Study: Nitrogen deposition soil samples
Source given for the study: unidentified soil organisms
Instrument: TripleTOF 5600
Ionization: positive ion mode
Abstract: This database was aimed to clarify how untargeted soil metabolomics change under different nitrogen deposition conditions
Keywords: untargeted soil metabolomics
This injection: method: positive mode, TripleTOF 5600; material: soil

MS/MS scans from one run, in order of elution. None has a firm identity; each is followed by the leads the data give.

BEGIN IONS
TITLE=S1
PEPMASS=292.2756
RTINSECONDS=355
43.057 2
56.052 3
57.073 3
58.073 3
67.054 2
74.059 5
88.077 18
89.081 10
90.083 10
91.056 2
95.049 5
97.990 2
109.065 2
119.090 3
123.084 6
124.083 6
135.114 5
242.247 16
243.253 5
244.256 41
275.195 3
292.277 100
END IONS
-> Best ion formula, uncertain: C16H36NO3+. What was isolated is the M+2 isotope of that ion.

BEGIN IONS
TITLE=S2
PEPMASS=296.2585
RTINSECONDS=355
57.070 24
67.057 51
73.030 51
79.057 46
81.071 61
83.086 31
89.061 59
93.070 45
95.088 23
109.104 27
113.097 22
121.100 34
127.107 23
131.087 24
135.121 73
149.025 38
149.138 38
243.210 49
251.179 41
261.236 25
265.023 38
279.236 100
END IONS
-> Best ion formula, uncertain: C18H34NO2+. Much of the strong signal is not assigned to this ion.

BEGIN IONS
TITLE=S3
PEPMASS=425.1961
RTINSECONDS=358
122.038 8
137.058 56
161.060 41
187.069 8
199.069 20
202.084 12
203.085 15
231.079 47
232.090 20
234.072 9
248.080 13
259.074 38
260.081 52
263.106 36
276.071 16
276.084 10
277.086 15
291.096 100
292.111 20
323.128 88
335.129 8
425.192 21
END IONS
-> C25H29O6+; most likely C25H28O6 as [M+H]+. No structure assigned.

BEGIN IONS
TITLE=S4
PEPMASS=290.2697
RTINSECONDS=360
43.056 2
56.051 3 C3H6N+
57.072 2
58.067 2
71.086 2
74.061 6 C3H8NO+
85.103 2
88.076 29 C4H10NO+
118.086 7 C5H12NO2+
122.081 4 C4H12NO3+
210.214 5
242.247 71 C15H32NO+ (CH4O2 lost)
272.260 5 C16H34NO2+ (H2O lost)
290.268 100 precursor
END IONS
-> Best ion formula, uncertain: C16H36NO3+.
Chance of each structure for C16H36NO3 [M]+: dodecyl-hydroxy-bis(2-hydroxyethyl)azanium, CCCCCCCCCCCC[N+](O)(CCO)CCO: 43%; none of these: 57%

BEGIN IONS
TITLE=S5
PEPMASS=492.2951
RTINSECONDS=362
91.055 15 C7H7+
95.086 8 C7H11+
107.049 50 C7H7O+
119.087 8 C9H11+
133.067 20 C9H9O+
145.066 70 C10H9O+
159.079 13
163.075 32 C10H11O2+
181.050 7 C9H9O4+
203.179 11 C15H23+
207.114 27
208.099 100 C11H14NO3+
214.258 13
223.059 30 C11H11O5+
234.097 8 C9H16NO6+
254.103 85 C12H16NO5+
265.129 27 C11H21O7+
269.115 11
277.127 9 C12H21O7+
295.141 9
325.147 43
474.284 97 C27H40NO6+ (H2O lost)
END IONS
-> C27H42NO7+; most likely C27H41NO7 as [M+H]+. No structure assigned.

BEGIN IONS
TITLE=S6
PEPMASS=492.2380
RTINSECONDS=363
107.049 27 C7H7O+
119.086 9 C9H11+
133.066 15 C9H9O+
145.066 61 C10H9O+
147.081 9 C10H11O+
159.081 10 C11H11O+
163.076 61 C10H11O2+
177.052 8
181.046 10
203.182 12
207.101 10 C12H15O3+
208.097 54 C11H14NO3+
223.062 10 C11H11O5+
239.112 13
251.106 11 C17H15O2+
254.103 54 C12H16NO5+
265.125 12 C18H17O2+
269.121 13
295.131 11
325.145 48 C20H21O4+
474.286 42
492.238 100 precursor
END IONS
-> Ion formula C29H34NO6+; adduct and structure open. This scan alone may not settle the call.

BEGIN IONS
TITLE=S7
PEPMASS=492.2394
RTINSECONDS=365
107.050 12 C7H7O+
119.051 5 C8H7O+
133.064 6 C9H9O+
145.065 19 C10H9O+
147.083 4
149.084 5
159.082 5 C11H11O+
163.076 22 C10H11O2+
177.054 11 C10H9O3+
181.049 7 C9H9O4+
189.092 5 C12H13O2+
207.102 6 C12H15O3+
208.098 100 C11H14NO3+
223.061 17 C11H11O5+
251.107 5 C17H15O2+
254.103 91 C12H16NO5+
265.123 5 C18H17O2+
277.127 4
325.141 12
428.277 18
474.284 45
492.239 53 precursor
END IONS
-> Ion formula C29H34NO6+; adduct and structure open. This scan alone may not settle the call.

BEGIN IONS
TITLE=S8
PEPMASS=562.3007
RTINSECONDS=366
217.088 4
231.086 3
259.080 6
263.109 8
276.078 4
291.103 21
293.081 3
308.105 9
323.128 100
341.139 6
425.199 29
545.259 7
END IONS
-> Best ion formula, uncertain: C30H44NO9+. Much of the strong signal is not assigned to this ion.

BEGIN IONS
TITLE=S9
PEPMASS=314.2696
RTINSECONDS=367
55.056 22 C4H7+
57.073 19
67.058 20
69.073 26
79.056 25 C6H7+
81.070 48 C6H9+
85.103 10 C6H13+
91.055 17 C7H7+
93.070 23 C7H9+
95.084 55
105.068 9
107.084 21 C8H11+
109.101 29 C8H13+
113.096 13 C7H13O+
119.085 14 C9H11+
121.103 20 C9H13+
135.117 22 C10H15+
149.135 15
161.130 13
243.204 11
279.234 100 C18H31O2+ (H2O + NH3 lost)
296.250 35
END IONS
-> C18H36NO3+; most likely C18H32O3 as [M+NH4]+. No structure assigned.

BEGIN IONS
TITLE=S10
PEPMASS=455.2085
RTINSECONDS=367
131.048 5 C9H7O+
151.040 10 C8H7O3+
167.071 26 C9H11O3+
189.092 6 C12H13O2+
190.102 6
191.067 8
199.082 11 C6H15O7+
215.094 19 C10H15O5+
261.095 14
262.103 7
275.092 11 C15H15O5+
289.092 15
290.098 13
291.107 8
293.124 8
306.094 20
307.087 6
321.116 36 C20H17O4+
323.095 10 C19H15O5+
325.146 6 C20H21O4+
353.138 100 C21H21O5+
409.094 10
END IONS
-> Best ion formula, uncertain: C26H31O7+.

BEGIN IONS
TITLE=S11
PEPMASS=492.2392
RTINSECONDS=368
95.086 7 C7H11+
105.072 8
107.050 27 C7H7O+
119.048 6
121.064 7 C8H9O+
133.064 20 C9H9O+
145.065 33 C10H9O+
147.081 7 C10H11O+
149.084 7
163.076 55 C10H11O2+
177.055 11 C10H9O3+
181.048 13
189.095 15
208.096 73 C11H14NO3+
223.060 16 C11H11O5+
254.103 64 C12H16NO5+
325.140 24
428.283 20
457.181 6
457.206 8 C29H29O5+ (H2O + NH3 lost)
474.286 25
492.234 100 precursor
END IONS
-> Ion formula C29H34NO6+; adduct and structure open. This scan alone may not settle the call.

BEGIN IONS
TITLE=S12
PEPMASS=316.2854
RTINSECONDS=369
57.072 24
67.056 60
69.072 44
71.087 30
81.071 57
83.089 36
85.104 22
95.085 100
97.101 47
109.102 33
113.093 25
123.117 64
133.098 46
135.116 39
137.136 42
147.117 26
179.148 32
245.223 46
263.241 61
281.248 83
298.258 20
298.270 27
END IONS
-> Ion formula C18H38NO3+; adduct and structure open.

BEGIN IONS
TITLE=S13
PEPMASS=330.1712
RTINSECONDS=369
77.041 11
79.054 11 C6H7+
91.055 27 C7H7+
103.056 16
105.071 70 C8H9+
107.051 37 C7H7O+
115.057 13
117.070 9 C9H9+
119.053 8
121.066 26 C8H9O+
128.065 12
131.082 13
133.065 100 C9H9O+
135.079 11
145.065 8 C10H9O+
159.079 16
163.075 51 C10H11O2+
177.094 12
189.094 21
277.219 9
312.330 12
330.176 13
END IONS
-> Tentatively c1cc(OCC2CO2)ccc1Cc1ccc(OCC2CO2)cc1 or a related isomer (C19H20O4, [M+NH4]+). Class: Benzene and substituted derivatives.
Chance of each structure for C19H20O4 [M+NH4]+: c1cc(OCC2CO2)ccc1Cc1ccc(OCC2CO2)cc1: 30%; c1ccc(OCC2CO2)c(Cc2ccccc2OCC2CO2)c1: 12%; c1ccc(OCC2CO2)c(Cc2ccc(OCC3CO3)cc2)c1: 7%; none of these: 51%

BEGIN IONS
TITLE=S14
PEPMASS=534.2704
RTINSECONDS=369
85.064 5 C5H9O+
103.052 9
105.069 7
115.053 8
131.052 15
133.067 11
161.059 29 C10H9O2+
163.073 15
173.079 8
179.069 13 C10H11O3+
193.086 100 C11H13O3+
199.073 10
231.083 11 C17H11O+
259.083 6 C11H15O7+
259.095 13
291.101 25 C19H15O3+
323.128 13
323.136 11 C13H23O9+
351.120 39
351.156 5
383.159 24
517.221 6
END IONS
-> Ion formula C28H40NO9+; adduct and structure open. This scan alone may not settle the call.

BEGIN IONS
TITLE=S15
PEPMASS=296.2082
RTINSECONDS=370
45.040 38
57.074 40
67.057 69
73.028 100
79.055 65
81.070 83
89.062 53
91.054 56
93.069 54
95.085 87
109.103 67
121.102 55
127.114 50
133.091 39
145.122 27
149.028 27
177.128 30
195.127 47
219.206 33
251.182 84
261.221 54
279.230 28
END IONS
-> Small ions: 121.102 C9H13+, 89.062 C4H9O2+, 79.055 C6H7+, 73.028 C3H5O2+. Possible markers: 89.062 (polyethylene glycol unit). No formula scored well. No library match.

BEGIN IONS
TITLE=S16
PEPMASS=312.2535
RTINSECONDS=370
55.055 20 C4H7+
67.055 22 C5H7+
69.072 34
73.033 23
79.054 24 C6H7+
81.072 21
91.056 41
93.070 41 C7H9+
95.048 19 C6H7O+
95.085 30 C7H11+
107.087 24 C8H11+
109.101 34 C8H13+
119.086 30 C9H11+
141.127 28 C9H17O+
151.111 50 C10H15O+
154.124 19 C9H16NO+
161.130 27
166.134 20
179.140 52
193.160 27 C13H21O+
277.212 61
295.217 100
END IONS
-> Best ion formula, uncertain: C18H34NO3+.

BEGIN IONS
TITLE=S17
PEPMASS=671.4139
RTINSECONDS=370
72.080 3
167.117 16
185.165 3
195.111 32
209.124 13 C6H17N4O4+
294.185 56
294.220 5 C16H28N3O2+
301.102 3
322.219 4
379.267 19
393.240 10
393.257 8
407.269 74
467.154 4
467.168 7
478.338 17 C25H44N5O4+
478.358 7
506.336 62
554.318 9
653.407 100 C35H53N6O6+ (H2O lost)
653.448 27
671.405 13
END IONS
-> C35H55N6O7+; most likely C35H54N6O7 as [M+H]+. No structure assigned.

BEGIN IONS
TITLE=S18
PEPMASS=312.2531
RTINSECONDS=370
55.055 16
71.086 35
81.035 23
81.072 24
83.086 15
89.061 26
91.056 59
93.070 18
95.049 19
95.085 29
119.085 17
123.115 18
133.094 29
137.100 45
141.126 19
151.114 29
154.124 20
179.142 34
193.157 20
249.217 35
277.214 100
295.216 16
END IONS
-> Best ion formula, uncertain: C18H34NO3+.

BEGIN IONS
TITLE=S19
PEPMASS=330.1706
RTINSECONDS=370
77.040 15 C6H5+
79.057 22
91.055 36 C7H7+
103.055 9 C8H7+
105.070 84 C8H9+
107.050 61 C7H7O+
109.063 11
115.054 16 C9H7+
121.065 51 C8H9O+
131.052 13
131.088 13
133.066 100 C9H9O+
135.082 14 C9H11O+
141.071 9 C11H9+
147.080 11 C10H11O+
159.080 22 C11H11O+
163.074 44 C10H11O2+
171.086 10
177.091 14 C11H13O2+
189.093 38 C12H13O2+
295.136 9 C19H19O3+ (H2O + NH3 lost)
330.168 20 precursor
END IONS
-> Tentatively c1cc(OCC2CO2)ccc1Cc1ccc(OCC2CO2)cc1 or a related isomer (C19H20O4, [M+NH4]+).
Chance of each structure for C19H20O4 [M+NH4]+: c1cc(OCC2CO2)ccc1Cc1ccc(OCC2CO2)cc1: 30%; c1ccc(OCC2CO2)c(Cc2ccccc2OCC2CO2)c1: 12%; c1ccc(OCC2CO2)c(Cc2ccc(OCC3CO3)cc2)c1: 7%; none of these: 51%

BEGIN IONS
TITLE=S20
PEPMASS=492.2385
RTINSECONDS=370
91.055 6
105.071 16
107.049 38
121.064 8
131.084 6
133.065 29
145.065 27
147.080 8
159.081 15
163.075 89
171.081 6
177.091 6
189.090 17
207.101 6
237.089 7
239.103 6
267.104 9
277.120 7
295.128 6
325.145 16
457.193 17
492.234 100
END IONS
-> Small ions: 105.071 C8H9+, 91.055 C7H7+. No formula scored well. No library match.

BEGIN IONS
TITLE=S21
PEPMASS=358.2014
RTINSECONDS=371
46.069 18
67.055 3
69.075 9
79.054 9 C6H7+
80.049 100 C5H6N+
81.071 8 C6H9+
85.032 10
120.083 8
125.100 4
133.100 20 C10H13+
147.122 17
305.248 9
305.263 37
341.086 19
341.112 19
END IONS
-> Best ion formula, uncertain: C21H28NO4+. This scan alone may not settle the call.

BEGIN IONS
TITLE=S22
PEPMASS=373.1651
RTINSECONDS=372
73.049 5
77.042 3
91.055 11 C7H7+
105.069 6 C8H9+
107.049 7 C7H7O+
121.068 6
123.079 4
133.065 14 C9H9O+
137.025 3
145.063 4
147.080 6 C10H11O+
149.060 23 C9H9O2+
151.075 12 C9H11O2+
163.076 3
173.077 3
173.084 4
179.069 77 C10H11O3+
207.065 100 C11H11O4+
268.996 3
283.059 3
317.103 21 C17H17O6+ (C4H8 lost)
357.065 4
END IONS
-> C21H25O6+; most likely C21H24O6 as [M+H]+. No structure assigned.
Chance of each structure for C21H24O6 [M+H]+: Licoriphenone, COc1cc(O)c(CC(=O)c2ccc(O)cc2O)c(OC)c1CC=C(C)C: 16%; none of these: 84%
